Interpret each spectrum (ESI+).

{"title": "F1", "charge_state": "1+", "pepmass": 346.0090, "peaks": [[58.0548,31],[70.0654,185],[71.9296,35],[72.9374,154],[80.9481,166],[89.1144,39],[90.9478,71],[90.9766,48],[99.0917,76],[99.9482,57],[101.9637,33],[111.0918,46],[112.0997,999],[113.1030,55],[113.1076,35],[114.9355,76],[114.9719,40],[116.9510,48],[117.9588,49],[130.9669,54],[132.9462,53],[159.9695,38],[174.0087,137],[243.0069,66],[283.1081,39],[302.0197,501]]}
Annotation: Losses from the precursor: CO2 to 302.0197. Low-mass fragments fit 99.0917 C5H11N2+, 70.0654 C4H8N+. Elutes at 3.5 min.

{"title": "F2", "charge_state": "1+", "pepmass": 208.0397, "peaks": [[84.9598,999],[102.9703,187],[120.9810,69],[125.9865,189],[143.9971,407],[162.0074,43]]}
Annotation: Likely calcium adduct ion: CaC7H10N3O2+. Elutes at 3.5 min.

{"title": "F3", "charge_state": "1+", "pepmass": 236.1129, "peaks": [[57.0339,61,"C3H5O+"],[83.9299,42],[102.0550,40],[103.0583,33],[125.9647,38],[154.9670,39],[159.0652,999,"C7H11O4+ loss of C2H7NO2"],[160.0682,42],[172.9776,386],[190.9884,119]]}
Annotation: Likely triacetin, CC(=O)OCC(COC(C)=O)OC(C)=O (C9H14O6, [M+NH4]+). Elutes at 3.6 min.
Possible structures for C9H14O6 [M+NH4]+ (probability): triacetin, CC(=O)OCC(COC(C)=O)OC(C)=O: 0.83; 1,1-diacetyloxypropan-2-yl acetate, CC(=O)OC(C)C(OC(C)=O)OC(C)=O: 0.04; other: 0.13

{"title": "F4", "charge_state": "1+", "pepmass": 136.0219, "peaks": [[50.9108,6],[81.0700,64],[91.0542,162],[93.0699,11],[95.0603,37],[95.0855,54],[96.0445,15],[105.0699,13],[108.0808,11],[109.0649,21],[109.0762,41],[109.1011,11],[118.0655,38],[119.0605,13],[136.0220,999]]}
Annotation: No confident match or formula. Elutes at 3.6 min.

{"title": "F5", "charge_state": "1+", "pepmass": 194.1182, "peaks": [[58.0656,160,"C3H8N+"],[71.9521,57],[107.0493,34,"C7H7O+ loss of C4H9NO"],[112.9786,26],[113.9639,28],[125.9645,19],[130.9894,39],[135.0444,581,"C8H7O2+ loss of C3H9N"],[136.0478,54],[149.9616,20],[172.9778,27],[194.1182,999,"precursor"]]}
Annotation: C11H16NO2+; most likely C11H16NO2 as [M]+. No structure assigned. Elutes at 3.6 min.
Possible structures for C11H16NO2 [M]+ (probability): (4-carboxyphenyl)methyl-trimethylazanium, C[N+](C)(C)Cc1ccc(C(=O)O)cc1: 0.48; (3-carboxyphenyl)methyl-trimethylazanium, C[N+](C)(C)Cc1cccc(C(=O)O)c1: 0.03; other: 0.49

{"title": "F6", "charge_state": "1+", "pepmass": 114.0916, "peaks": [[55.0183,21,"C3H3O+ loss of C3H9N"],[55.0547,85,"C4H7+ loss of C2H5NO"],[58.0656,42,"C3H8N+ loss of C3H4O"],[59.0608,39],[67.0294,58],[68.0498,150,"C4H6N+ loss of C2H6O"],[69.0702,124,"C5H9+ loss of CH3NO"],[70.0654,136,"C4H8N+ loss of C2H4O"],[71.0294,524],[72.0282,81],[72.0810,147,"C4H10N+ loss of C2H2O"],[73.0399,44],[73.0651,106,"C4H9O+ loss of C2H3N"],[73.0762,62],[74.0602,76,"C3H8NO+ loss of C3H4"],[80.0346,146],[86.0601,92,"C4H8NO+ loss of C2H4"],[87.0441,39],[87.0917,51],[88.0393,38],[96.0444,45],[96.0808,126,"C6H10N+ loss of H2O"],[97.0285,60],[97.0649,64,"C6H9O+ loss of NH3"],[97.0843,22],[98.0601,51,"C5H8NO+ loss of CH4"],[100.0244,22],[114.0916,999,"precursor"]]}
Annotation: C6H12NO+; most likely C6H11NO as [M+H]+. No structure assigned. Elutes at 3.6 min.

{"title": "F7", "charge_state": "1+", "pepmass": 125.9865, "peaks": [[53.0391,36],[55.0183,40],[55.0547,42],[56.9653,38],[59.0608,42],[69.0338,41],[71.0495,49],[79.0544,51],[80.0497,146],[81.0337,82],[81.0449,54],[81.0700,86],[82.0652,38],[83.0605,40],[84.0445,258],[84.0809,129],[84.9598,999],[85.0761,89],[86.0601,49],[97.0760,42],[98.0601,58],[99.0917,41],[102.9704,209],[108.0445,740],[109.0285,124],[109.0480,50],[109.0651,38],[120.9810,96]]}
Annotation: Not annotated. Elutes at 3.7 min.

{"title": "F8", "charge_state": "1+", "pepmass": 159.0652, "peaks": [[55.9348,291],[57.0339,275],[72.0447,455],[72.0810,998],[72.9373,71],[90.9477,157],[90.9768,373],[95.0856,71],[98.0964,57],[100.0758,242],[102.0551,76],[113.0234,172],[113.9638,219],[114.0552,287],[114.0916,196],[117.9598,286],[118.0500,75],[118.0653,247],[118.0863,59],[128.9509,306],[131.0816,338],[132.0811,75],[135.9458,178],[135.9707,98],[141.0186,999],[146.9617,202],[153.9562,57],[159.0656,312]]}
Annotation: Composition C7H11O4+; not identified further. Possibly formed in the source. Some main peaks are unassigned, so the spectrum may be mixed. Elutes at 3.7 min.

{"title": "F9", "charge_state": "1+", "pepmass": 83.0605, "peaks": [[53.0027,158],[55.0547,96],[56.0499,912,"C3H6N+ loss of HCN"],[57.0703,29],[59.0496,71],[74.0966,88],[83.0605,999,"precursor"]]}
Annotation: C4H7N2+; most likely C4H6N2 as [M+H]+. No structure assigned. Elutes at 3.7 min.
Possible structures for C4H6N2 [M+H]+ (probability): Fomepizole, Cc1cn[nH]c1: 0.42; 4-methylimidazole, Cc1cnc[nH]1: 0.08; other: 0.50

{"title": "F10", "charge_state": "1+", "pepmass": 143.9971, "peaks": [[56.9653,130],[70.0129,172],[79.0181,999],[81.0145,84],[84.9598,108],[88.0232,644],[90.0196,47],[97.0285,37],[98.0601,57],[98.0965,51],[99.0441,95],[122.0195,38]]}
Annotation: Low-mass fragments fit 79.0181 C5H3O+. Elutes at 3.7 min.

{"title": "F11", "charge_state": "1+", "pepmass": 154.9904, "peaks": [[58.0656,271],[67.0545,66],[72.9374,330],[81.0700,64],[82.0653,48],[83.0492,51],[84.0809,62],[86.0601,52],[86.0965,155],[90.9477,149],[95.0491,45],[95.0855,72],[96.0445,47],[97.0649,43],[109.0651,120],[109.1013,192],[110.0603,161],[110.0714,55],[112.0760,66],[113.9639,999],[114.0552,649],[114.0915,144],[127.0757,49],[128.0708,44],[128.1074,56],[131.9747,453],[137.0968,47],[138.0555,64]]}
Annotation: Likely iron adduct ion: FeC4H7N2O+. Elutes at 3.7 min.

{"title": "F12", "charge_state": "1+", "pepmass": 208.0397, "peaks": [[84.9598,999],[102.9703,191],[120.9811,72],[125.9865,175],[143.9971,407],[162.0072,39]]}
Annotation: Likely calcium adduct ion: CaC7H10N3O2+. Elutes at 3.7 min.

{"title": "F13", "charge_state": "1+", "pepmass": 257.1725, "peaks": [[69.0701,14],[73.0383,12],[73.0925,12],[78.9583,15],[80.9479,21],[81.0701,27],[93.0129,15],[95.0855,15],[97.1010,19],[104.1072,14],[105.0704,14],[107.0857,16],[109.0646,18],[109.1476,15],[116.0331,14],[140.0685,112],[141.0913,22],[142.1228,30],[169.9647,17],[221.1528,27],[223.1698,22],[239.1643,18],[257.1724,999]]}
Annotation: Composition C12H26NaO4+; not identified further. This ion alone may not settle the call. Elutes at 3.7 min.

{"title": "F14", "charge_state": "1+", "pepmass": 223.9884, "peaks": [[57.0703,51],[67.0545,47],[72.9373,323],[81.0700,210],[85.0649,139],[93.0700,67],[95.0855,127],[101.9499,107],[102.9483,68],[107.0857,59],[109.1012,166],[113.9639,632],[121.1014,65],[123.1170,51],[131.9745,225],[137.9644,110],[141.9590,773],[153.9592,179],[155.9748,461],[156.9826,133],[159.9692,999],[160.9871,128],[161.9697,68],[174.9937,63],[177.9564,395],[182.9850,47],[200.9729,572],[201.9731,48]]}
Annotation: Likely inorganic or metal-containing ion. Elutes at 3.8 min.

{"title": "F15", "charge_state": "1+", "pepmass": 236.1129, "peaks": [[57.0339,78,"C3H5O+"],[83.9299,61],[85.1012,287,"C6H13+"],[86.1046,38],[89.0597,448,"C4H9O2+"],[95.0856,59,"C7H11+"],[118.9432,63],[121.1013,38],[123.0493,39],[125.9643,68],[131.9513,67],[133.0862,72,"C6H13O3+"],[142.9676,37],[149.9614,70],[154.9672,60],[159.0651,999,"C7H11O4+ loss of C2H7NO2"],[163.0752,37],[172.9777,651],[177.1272,41],[190.9883,73],[195.9938,31],[218.1901,134]]}
Annotation: Likely triacetin, CC(=O)OCC(COC(C)=O)OC(C)=O (C9H14O6, [M+NH4]+). Elutes at 3.8 min.
Possible structures for C9H14O6 [M+NH4]+ (probability): triacetin, CC(=O)OCC(COC(C)=O)OC(C)=O: 0.79; 1,1-diacetyloxypropan-2-yl acetate, CC(=O)OC(C)C(OC(C)=O)OC(C)=O: 0.04; other: 0.17

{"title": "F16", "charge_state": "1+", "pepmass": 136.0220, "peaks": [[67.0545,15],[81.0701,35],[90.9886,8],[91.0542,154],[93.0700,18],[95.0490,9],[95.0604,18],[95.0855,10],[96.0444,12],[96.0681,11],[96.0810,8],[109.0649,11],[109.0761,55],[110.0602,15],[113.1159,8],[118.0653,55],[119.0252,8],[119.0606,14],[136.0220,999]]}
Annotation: No confident match or formula. Elutes at 3.8 min.

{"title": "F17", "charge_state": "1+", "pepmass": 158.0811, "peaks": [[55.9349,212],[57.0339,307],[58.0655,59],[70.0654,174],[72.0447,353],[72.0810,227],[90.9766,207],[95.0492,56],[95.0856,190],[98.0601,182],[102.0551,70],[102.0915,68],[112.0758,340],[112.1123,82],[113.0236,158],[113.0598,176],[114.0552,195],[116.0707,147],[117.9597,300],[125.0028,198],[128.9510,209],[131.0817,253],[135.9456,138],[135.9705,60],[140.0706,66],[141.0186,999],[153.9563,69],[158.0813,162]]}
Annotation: C7H12NO3+; most likely C7H11NO3 as [M+H]+. No structure assigned. Elutes at 3.8 min.

{"title": "F18", "charge_state": "1+", "pepmass": 194.1181, "peaks": [[58.0656,176,"C3H8N+"],[71.9521,58],[83.9299,20],[107.0492,22,"C7H7O+ loss of C4H9NO"],[112.9787,24],[113.9638,53],[130.9895,37],[131.9747,37],[135.0444,552,"C8H7O2+ loss of C3H9N"],[136.0476,42],[149.9615,26],[172.9778,34],[194.1182,999,"precursor"]]}
Annotation: C11H16NO2+; most likely C11H16NO2 as [M]+. No structure assigned. Elutes at 3.8 min.
Possible structures for C11H16NO2 [M]+ (probability): (4-carboxyphenyl)methyl-trimethylazanium, C[N+](C)(C)Cc1ccc(C(=O)O)cc1: 0.48; (3-carboxyphenyl)methyl-trimethylazanium, C[N+](C)(C)Cc1cccc(C(=O)O)c1: 0.03; other: 0.49

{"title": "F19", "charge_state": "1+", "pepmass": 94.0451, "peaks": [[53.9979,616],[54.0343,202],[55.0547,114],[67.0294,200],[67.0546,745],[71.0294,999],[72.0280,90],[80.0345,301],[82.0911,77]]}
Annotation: No confident match or formula. Elutes at 3.8 min.

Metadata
Organism: Mus musculus
MS platform: Q Exactive
This injection: material: blood plasma; time: 10 weeks
Data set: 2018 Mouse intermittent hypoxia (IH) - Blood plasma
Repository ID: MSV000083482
